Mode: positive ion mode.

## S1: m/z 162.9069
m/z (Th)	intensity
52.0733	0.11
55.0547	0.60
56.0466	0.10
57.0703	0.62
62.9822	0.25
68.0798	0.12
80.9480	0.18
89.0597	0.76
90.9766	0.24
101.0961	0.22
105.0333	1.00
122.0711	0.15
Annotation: Reads as inorganic or metal-containing ion. A better scan would help confirm this. Estimated probability 0.78. tR 531 s.

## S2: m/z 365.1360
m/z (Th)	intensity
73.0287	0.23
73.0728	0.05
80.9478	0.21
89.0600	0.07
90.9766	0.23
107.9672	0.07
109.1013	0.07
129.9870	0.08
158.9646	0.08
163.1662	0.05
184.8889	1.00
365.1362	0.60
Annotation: By mass alone: 109.1013 C8H13+, 89.0600 C4H9O2+, 73.0287 C3H5O2+. No formula scored well. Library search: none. tR 530 s.

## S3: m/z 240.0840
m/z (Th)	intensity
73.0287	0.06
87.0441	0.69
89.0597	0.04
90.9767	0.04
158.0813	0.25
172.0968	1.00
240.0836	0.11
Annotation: Tentative composition C9H15NNaO5+. This ion alone may not settle the call. Estimated probability 0.85. tR 531 s.
Fragment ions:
  240.0836 C9H15NNaO5+ precursor
  172.0968 C8H14NO3+ loss of CHNaO2
  158.0813 C7H12NO3+ loss of C2H3NaO2
  87.0441 C4H7O2+
  73.0287 C3H5O2+

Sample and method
Organism or sample type: Mus musculus
Acquired on: Q Exactive
Preparation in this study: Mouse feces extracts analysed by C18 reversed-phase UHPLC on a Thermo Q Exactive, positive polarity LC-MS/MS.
Sample: material: feces; genotype: wild type; medium: high-fat diet
Data set: SEED - Fpr1
